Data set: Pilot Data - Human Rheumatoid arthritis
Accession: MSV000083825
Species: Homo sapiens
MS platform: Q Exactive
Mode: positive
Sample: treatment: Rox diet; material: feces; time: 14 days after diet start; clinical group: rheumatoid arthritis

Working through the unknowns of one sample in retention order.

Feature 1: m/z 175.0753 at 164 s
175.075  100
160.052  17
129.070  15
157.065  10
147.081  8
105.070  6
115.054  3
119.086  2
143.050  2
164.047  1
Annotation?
Composition C11H11O2+; not identified further. A better scan would help confirm this.
Annotated peaks: m/z 175.075 C11H11O2+ (precursor) | m/z 160.052 C10H8O2+• | m/z 157.065 C11H9O+ loss of H2O | m/z 147.081 C10H11O+ loss of CO | m/z 143.050 C10H7O+ loss of CH4O | m/z 129.070 C10H9+ loss of CH2O2 | m/z 119.086 C9H11+ loss of C2O2 | m/z 115.054 C9H7+ loss of C2H4O2 | m/z 105.070 C8H9+ loss of C3H2O2

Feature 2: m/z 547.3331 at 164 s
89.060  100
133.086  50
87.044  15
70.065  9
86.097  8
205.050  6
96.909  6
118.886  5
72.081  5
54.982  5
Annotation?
[M+H]+ of C24H50O13, probably dodecaethylene glycol, OCCOCCOCCOCCOCCOCCOCCOCCOCCOCCOCCOCCO. Likely class: Organooxygen compounds.
Candidates for C24H50O13 [M+H]+, with the chance of each: dodecaethylene glycol, OCCOCCOCCOCCOCCOCCOCCOCCOCCOCCOCCOCCO: 0.81 | something else: 0.19
Annotated peaks: m/z 205.050 C11H9O4+ | m/z 133.086 C6H13O3+ | m/z 89.060 C4H9O2+ | m/z 87.044 C4H7O2+

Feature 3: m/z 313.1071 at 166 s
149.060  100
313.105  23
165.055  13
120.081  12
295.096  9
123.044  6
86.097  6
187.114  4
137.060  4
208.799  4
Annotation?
Low-mass fragments fit 123.044 C7H7O2+, 120.081 C8H10N+, 86.097 C5H12N+. Formula candidates: C10H21N2O7S+ (78% of fragment height). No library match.

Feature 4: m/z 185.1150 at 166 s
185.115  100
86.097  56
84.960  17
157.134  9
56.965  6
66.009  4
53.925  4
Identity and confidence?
No formula scored well. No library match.

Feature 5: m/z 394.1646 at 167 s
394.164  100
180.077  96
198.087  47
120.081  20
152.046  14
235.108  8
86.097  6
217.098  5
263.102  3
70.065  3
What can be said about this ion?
Low-mass fragments fit 152.046 C6H6N3O2+, 120.081 C8H10N+, 86.097 C5H12N+. Formula candidates: C15H28N3O7S+ (84% of fragment height). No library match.

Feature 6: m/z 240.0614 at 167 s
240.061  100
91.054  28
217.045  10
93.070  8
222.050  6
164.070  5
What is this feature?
Low-mass fragments fit 93.070 C7H9+, 91.054 C7H7+. No formula scored well. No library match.

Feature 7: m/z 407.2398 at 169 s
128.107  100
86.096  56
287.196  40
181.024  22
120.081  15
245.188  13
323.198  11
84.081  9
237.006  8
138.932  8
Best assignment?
Precursor loses C6H10O5 to 245.188. Low-mass fragments fit 128.107 C7H14NO+, 120.081 C8H10N+, 86.096 C5H12N+, 84.081 C5H10N+. Formula candidates: C18H35N2O8+ (69% of fragment height). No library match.

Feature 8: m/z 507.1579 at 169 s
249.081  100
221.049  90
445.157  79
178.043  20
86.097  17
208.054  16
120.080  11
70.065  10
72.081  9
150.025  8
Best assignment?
Low-mass fragments fit 120.080 C8H10N+, 86.097 C5H12N+, 72.081 C4H10N+, 70.065 C4H8N+. No formula scored well. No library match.

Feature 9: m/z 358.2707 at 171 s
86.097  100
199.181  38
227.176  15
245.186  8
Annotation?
C18H36N3O4+; most likely C18H35N3O4 as [M+H]+. No structure assigned.
Candidates for C18H35N3O4 [M+H]+, with the chance of each: Leu-leu-leu, CC(C)CC(N)C(=O)NC(CC(C)C)C(=O)NC(CC(C)C)C(=O)O: 0.15 | Ile-Ile-Ile, CCC(C)C(N)C(=O)NC(C(=O)NC(C(=O)O)C(C)CC)C(C)CC: 0.04 | something else: 0.81
Annotated peaks: m/z 245.186 C12H25N2O3+ | m/z 227.176 C12H23N2O2+ | m/z 199.181 C11H23N2O+ | m/z 86.097 C5H12N+

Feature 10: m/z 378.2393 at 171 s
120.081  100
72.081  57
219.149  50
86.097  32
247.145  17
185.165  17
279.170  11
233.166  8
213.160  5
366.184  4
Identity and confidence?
[M+H]+ of C20H31N3O4; a weak lead is Phe-Leu-Val, CC(C)CC(NC(=O)C(N)Cc1ccccc1)C(=O)NC(C(=O)O)C(C)C or something close to it. Likely class: Polypeptides.
Annotated peaks: m/z 279.170 C15H23N2O3+ loss of C5H9NO | m/z 233.166 C14H21N2O+ | m/z 219.149 C13H19N2O+ | m/z 213.160 C11H21N2O2+ | m/z 185.165 C10H21N2O+ | m/z 120.081 C8H10N+ | m/z 86.097 C5H12N+ | m/z 72.081 C4H10N+

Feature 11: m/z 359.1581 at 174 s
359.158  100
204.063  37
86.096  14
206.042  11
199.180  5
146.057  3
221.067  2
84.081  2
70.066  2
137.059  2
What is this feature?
C17H24N2NaO5+; most likely C17H24N2O5 as [M+Na]+. No structure assigned. A better scan would help confirm this.
Annotated peaks: m/z 359.158 C17H24N2NaO5+ (precursor) | m/z 206.042 C8H9NNaO4+ | m/z 204.063 C9H11NNaO3+ | m/z 146.057 C7H9NNaO+ | m/z 86.096 C5H12N+ | m/z 84.081 C5H10N+ | m/z 70.066 C4H8N+

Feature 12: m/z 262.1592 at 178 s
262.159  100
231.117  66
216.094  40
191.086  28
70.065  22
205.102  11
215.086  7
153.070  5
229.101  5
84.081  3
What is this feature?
[M+H]+ of C19H19N; a weak lead is Norcyclobenzaprine, CNCCC=C1c2ccccc2C=Cc2ccccc21 or something close to it. Likely class: Dibenzocycloheptenes.
Candidates for C19H19N [M+H]+, with the chance of each: Norcyclobenzaprine, CNCCC=C1c2ccccc2C=Cc2ccccc21: 0.48 | CNCCC=C1C=c2ccccc2=Cc2ccccc21: 0.10 | CNCC=CC12CC(c3ccccc31)c1ccccc12: 0.06 | something else: 0.36
Annotated peaks: m/z 262.159 C19H20N+ (precursor) | m/z 231.117 C18H15+ loss of CH5N | m/z 216.094 C17H12+• | m/z 205.102 C16H13+ loss of C3H7N | m/z 191.086 C15H11+ loss of C4H9N | m/z 153.070 C12H9+ | m/z 84.081 C5H10N+ | m/z 70.065 C4H8N+

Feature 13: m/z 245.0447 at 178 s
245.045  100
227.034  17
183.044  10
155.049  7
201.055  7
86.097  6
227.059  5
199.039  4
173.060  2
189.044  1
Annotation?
Precursor loses H2O to 227.034, CO2 to 201.055, CH2O2 to 199.039. No formula scored well. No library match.

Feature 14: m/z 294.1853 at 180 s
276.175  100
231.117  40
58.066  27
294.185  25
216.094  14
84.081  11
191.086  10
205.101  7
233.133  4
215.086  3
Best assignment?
[M+H]+ of C20H23NO, probably E-10-Hydroxyamitriptyline, CN(C)CCC=C1c2ccccc2CC(O)c2ccccc21. Likely class: Dibenzocycloheptenes.
Candidates for C20H23NO [M+H]+, with the chance of each: E-10-Hydroxyamitriptyline, CN(C)CCC=C1c2ccccc2CC(O)c2ccccc21: 0.72 | CN(C)CCCC1(O)c2ccccc2C=Cc2ccccc21: 0.05 | something else: 0.23
Annotated peaks: m/z 294.185 C20H24NO+ (precursor) | m/z 276.175 C20H22N+ loss of H2O | m/z 231.117 C18H15+ loss of C2H9NO | m/z 216.094 C17H12+• | m/z 205.101 C16H13+ loss of C4H11NO | m/z 191.086 C15H11+ | m/z 84.081 C5H10N+ | m/z 58.066 C3H8N+ dimethyliminium

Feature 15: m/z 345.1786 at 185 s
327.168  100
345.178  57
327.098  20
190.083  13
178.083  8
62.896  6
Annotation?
Tentative composition C17H26N2NaO4+.
Annotated peaks: m/z 345.178 C17H26N2NaO4+ (precursor) | m/z 327.168 C17H24N2NaO3+ loss of H2O | m/z 190.083 C9H13NNaO2+ | m/z 178.083 C8H13NNaO2+

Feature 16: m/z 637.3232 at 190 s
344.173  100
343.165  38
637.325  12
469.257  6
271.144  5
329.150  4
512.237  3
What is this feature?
Tentative composition C34H45N4O8+. Another ion of the same compound would help confirm this.
Annotated peaks: m/z 637.325 C34H45N4O8+ (precursor) | m/z 344.173 C19H24N2O4+• | m/z 343.165 C19H23N2O4+ | m/z 271.144 C16H19N2O2+

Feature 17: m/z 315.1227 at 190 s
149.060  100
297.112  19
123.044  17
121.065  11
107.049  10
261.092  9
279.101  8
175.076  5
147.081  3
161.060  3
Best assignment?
C18H19O5+; most likely C18H18O5 as [M+H]+. No structure assigned. Likely class: Furanoid lignans.
Candidates for C18H18O5 [M+H]+, with the chance of each: 4-Hydroxyenterolactone, O=C1OCC(Cc2cccc(O)c2)C1Cc1ccc(O)c(O)c1: 0.23 | 4'-Hydroxyenterolactone, O=C1OCC(Cc2ccc(O)c(O)c2)C1Cc1cccc(O)c1: 0.20 | 5-Hydroxyenterolactone, O=C1OCC(Cc2cccc(O)c2)C1Cc1cc(O)cc(O)c1: 0.06 | 2'-Hydroxyenterolactone, O=C1OCC(Cc2cccc(O)c2O)C1Cc1cccc(O)c1: 0.05 | something else: 0.46
Annotated peaks: m/z 297.112 C18H17O4+ loss of H2O | m/z 279.101 C18H15O3+ loss of 2 H2O | m/z 261.092 C18H13O2+ loss of 3 H2O | m/z 175.076 C11H11O2+ | m/z 149.060 C9H9O2+ | m/z 123.044 C7H7O2+ | m/z 121.065 C8H9O+ | m/z 107.049 C7H7O+

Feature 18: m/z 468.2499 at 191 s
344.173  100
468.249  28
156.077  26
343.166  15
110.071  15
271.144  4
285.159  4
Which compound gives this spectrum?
Tentative composition C26H34N3O5+. A better scan would help confirm this.
Annotated peaks: m/z 468.249 C26H34N3O5+ (precursor) | m/z 344.173 C19H24N2O4+• | m/z 343.166 C19H23N2O4+ | m/z 271.144 C16H19N2O2+ | m/z 156.077 C6H10N3O2+ | m/z 110.071 C5H8N3+

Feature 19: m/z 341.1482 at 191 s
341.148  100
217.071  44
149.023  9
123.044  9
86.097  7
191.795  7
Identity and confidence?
C17H22N2NaO4+; most likely C17H22N2O4 as [M+Na]+. No structure assigned. Another ion of the same compound would help confirm this.
Annotated peaks: m/z 341.148 C17H22N2NaO4+ (precursor) | m/z 217.071 C10H12NNaO3+• | m/z 149.023 C8H5O3+ | m/z 123.044 C7H7O2+ | m/z 86.097 C5H12N+

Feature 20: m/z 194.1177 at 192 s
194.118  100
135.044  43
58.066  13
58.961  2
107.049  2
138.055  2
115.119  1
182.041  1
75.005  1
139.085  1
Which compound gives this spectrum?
Tentatively (4-carboxyphenyl)methyl-trimethylazanium, C[N+](C)(C)Cc1ccc(C(=O)O)cc1 (C11H16NO2, [M]+).
Candidates for C11H16NO2 [M]+, with the chance of each: (4-carboxyphenyl)methyl-trimethylazanium, C[N+](C)(C)Cc1ccc(C(=O)O)cc1: 0.57 | (3-carboxyphenyl)methyl-trimethylazanium, C[N+](C)(C)Cc1cccc(C(=O)O)c1: 0.06 | something else: 0.37
Annotated peaks: m/z 194.118 C11H16NO2+ (precursor) | m/z 138.055 C7H8NO2+ loss of C4H8 | m/z 135.044 C8H7O2+ loss of C3H9N | m/z 107.049 C7H7O+ loss of C4H9NO | m/z 58.066 C3H8N+

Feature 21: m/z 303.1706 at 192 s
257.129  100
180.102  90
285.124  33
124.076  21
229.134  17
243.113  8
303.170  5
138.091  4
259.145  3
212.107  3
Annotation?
Tentative composition C17H23N2O3+.
Annotated peaks: m/z 303.170 C17H23N2O3+ (precursor) | m/z 257.129 C15H17N2O2+ loss of C2H6O | m/z 243.113 C14H15N2O2+ loss of C3H8O | m/z 229.134 C14H17N2O+ loss of C3H6O2 | m/z 180.102 C10H14NO2+ | m/z 138.091 C8H12NO+ | m/z 124.076 C7H10NO+

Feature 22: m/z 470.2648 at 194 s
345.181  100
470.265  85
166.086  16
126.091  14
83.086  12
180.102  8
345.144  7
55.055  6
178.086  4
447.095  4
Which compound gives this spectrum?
Tentative composition C26H36N3O5+. May be an in-source fragment.
Annotated peaks: m/z 470.265 C26H36N3O5+ (precursor) | m/z 345.181 C19H25N2O4+ | m/z 345.144 C18H21N2O5+ | m/z 180.102 C10H14NO2+ | m/z 178.086 C10H12NO2+ | m/z 166.086 C9H12NO2+ | m/z 126.091 C7H12NO+ | m/z 83.086 C6H11+ | m/z 55.055 C4H7+

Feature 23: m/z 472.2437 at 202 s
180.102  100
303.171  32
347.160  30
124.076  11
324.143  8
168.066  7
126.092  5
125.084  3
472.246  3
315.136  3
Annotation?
Low-mass fragments fit 168.066 C8H10NO3+, 124.076 C7H10NO+. Formula candidates: C25H34N3O6+ (72% of fragment height). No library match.

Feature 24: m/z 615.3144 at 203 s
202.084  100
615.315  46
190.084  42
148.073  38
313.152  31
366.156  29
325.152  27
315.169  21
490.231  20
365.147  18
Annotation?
Tentatively Urobilinogen, CCC1=C(C)C(Cc2[nH]c(Cc3[nH]c(CC4NC(=O)C(C)=C4CC)c(C)c3CCC(=O)O)c(CCC(=O)O)c2C)NC1=O (C33H44N4O6, [M+Na]+). Likely class: Tetrapyrroles and derivatives.
Candidates for C33H44N4O6 [M+Na]+, with the chance of each: Urobilinogen, CCC1=C(C)C(Cc2[nH]c(Cc3[nH]c(CC4NC(=O)C(C)=C4CC)c(C)c3CCC(=O)O)c(CCC(=O)O)c2C)NC1=O: 0.64 | CCC1=C(C)C(Cc2[nH]c(Cc3[nH]c(CC4NC(=O)C(CC)=C4C)c(C)c3CCC(=O)O)c(CCC(=O)O)c2C)NC1=O: 0.04 | something else: 0.32
Annotated peaks: m/z 615.315 C33H44N4NaO6+ (precursor) | m/z 490.231 C26H33N3NaO5+ | m/z 365.147 C19H22N2NaO4+ | m/z 325.152 C17H22N2NaO3+ | m/z 315.169 C16H24N2NaO3+ | m/z 313.152 C16H22N2NaO3+ | m/z 202.084 C10H13NNaO2+ | m/z 190.084 C9H13NNaO2+ | m/z 148.073 C7H11NNaO+

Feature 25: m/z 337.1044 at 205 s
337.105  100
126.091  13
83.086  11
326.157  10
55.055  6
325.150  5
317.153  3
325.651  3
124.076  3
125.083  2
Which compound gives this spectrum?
Composition C18H18NaO5+; not identified further. Another ion of the same compound would help confirm this.

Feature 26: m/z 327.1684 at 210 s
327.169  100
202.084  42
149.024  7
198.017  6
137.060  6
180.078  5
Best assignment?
C17H24N2NaO3+; most likely C17H24N2O3 as [M+Na]+. No structure assigned.
Annotated peaks: m/z 327.169 C17H24N2NaO3+ (precursor) | m/z 202.084 C10H13NNaO2+ | m/z 198.017 C9H5NNaO3+ | m/z 180.078 C11H11NNa+ | m/z 149.024 C8H5O3+ | m/z 137.060 C8H9O2+

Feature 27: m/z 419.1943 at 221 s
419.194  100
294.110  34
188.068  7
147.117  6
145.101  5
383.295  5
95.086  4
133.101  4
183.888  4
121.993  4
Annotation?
Tentative composition C23H28N2NaO4+.
Annotated peaks: m/z 419.194 C23H28N2NaO4+ (precursor) | m/z 294.110 C16H17NNaO3+ | m/z 188.068 C9H11NNaO2+ | m/z 147.117 C11H15+ | m/z 145.101 C11H13+ | m/z 133.101 C10H13+ | m/z 95.086 C7H11+

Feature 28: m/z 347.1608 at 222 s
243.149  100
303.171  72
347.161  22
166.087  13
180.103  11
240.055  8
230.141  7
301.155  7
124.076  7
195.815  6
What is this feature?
C18H23N2O5+; most likely C18H22N2O5 as [M+H]+. No structure assigned.
Annotated peaks: m/z 347.161 C18H23N2O5+ (precursor) | m/z 303.171 C17H23N2O3+ loss of CO2 | m/z 301.155 C17H21N2O3+ loss of CH2O2 | m/z 243.149 C15H19N2O+ | m/z 180.103 C10H14NO2+ | m/z 166.087 C9H12NO2+ | m/z 124.076 C7H10NO+

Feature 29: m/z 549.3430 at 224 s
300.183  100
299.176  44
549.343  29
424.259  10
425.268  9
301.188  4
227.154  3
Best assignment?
C32H45N4O4+; most likely C32H44N4O4 as [M+H]+. No structure assigned. Likely class: Tetrapyrroles and derivatives. A better scan would help confirm this.
Annotated peaks: m/z 549.343 C32H45N4O4+ (precursor) | m/z 424.259 C25H34N3O3+ | m/z 300.183 C18H24N2O2+• | m/z 299.176 C18H23N2O2+

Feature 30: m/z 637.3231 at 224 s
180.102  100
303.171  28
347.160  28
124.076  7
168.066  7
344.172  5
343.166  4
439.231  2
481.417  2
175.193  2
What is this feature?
Low-mass fragments fit 168.066 C8H10NO3+, 124.076 C7H10NO+. Formula candidates: C34H45N4O8+ (88% of fragment height). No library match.

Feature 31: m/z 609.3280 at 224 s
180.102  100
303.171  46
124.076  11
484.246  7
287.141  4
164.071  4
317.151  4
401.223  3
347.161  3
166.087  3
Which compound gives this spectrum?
C33H45N4O7+; most likely C33H44N4O7 as [M+H]+. No structure assigned. Likely class: Tetrapyrroles and derivatives.
Candidates for C33H44N4O7 [M+H]+, with the chance of each: CCC1=C(C)C(Cc2[nH]c(Cc3[nH]c(CC4NC(=O)C(C)=C4CCO)c(C)c3CCC(=O)O)c(CCC(=O)O)c2C)NC1=O: 0.30 | CC=C1C(=O)NC(Cc2[nH]c(Cc3[nH]c(=CC4NC(=O)C(C)C4CC)c(=CO)c3CCC(=O)O)c(CCC(=O)O)c2C)C1C: 0.04 | CCC1C(=O)NC(Cc2[nH]c(Cc3[nH]c(C=C4NC(=O)C(C)C4CC)c(C)c3CCC(=O)O)c(CCC(=O)O)c2C)C1=CO: 0.04 | something else: 0.62
Annotated peaks: m/z 303.171 C17H23N2O3+ | m/z 180.102 C10H14NO2+ | m/z 164.071 C9H10NO2+ | m/z 124.076 C7H10NO+

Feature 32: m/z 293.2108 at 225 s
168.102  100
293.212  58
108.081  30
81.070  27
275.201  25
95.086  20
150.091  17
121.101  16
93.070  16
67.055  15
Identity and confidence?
Composition C18H29O3+; not identified further.
Annotated peaks: m/z 293.212 C18H29O3+ (precursor) | m/z 275.201 C18H27O2+ loss of H2O | m/z 121.101 C9H13+ | m/z 95.086 C7H11+ | m/z 93.070 C7H9+ | m/z 81.070 C6H9+ | m/z 67.055 C5H7+

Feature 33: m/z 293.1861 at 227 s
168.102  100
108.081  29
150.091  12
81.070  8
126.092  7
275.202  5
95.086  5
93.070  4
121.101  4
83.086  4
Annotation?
Composition C16H25N2O3+; not identified further. A better scan would help confirm this.
Annotated peaks: m/z 168.102 C9H14NO2+ | m/z 150.091 C9H12NO+ | m/z 126.092 C7H12NO+ | m/z 108.081 C7H10N+ | m/z 95.086 C7H11+ | m/z 93.070 C7H9+ | m/z 81.070 C6H9+

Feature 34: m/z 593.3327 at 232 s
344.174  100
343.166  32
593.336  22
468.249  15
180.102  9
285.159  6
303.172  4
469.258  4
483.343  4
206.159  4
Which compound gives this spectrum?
C33H45N4O6+; most likely C33H44N4O6 as [M+H]+. No structure assigned. Likely class: Tetrapyrroles and derivatives.
Candidates for C33H44N4O6 [M+H]+, with the chance of each: CCC1=C(C)C(Cc2[nH]c(C=C3N=C(CC4NC(=O)C(C)C4CC)C(C)=C3CCC(=O)O)c(CCC(=O)O)c2C)NC1=O (in silico): 0.16 | something else: 0.84
Annotated peaks: m/z 593.336 C33H45N4O6+ (precursor) | m/z 468.249 C26H34N3O5+ | m/z 344.174 C19H24N2O4+• | m/z 343.166 C19H23N2O4+ | m/z 285.159 C17H21N2O2+ | m/z 180.102 C10H14NO2+
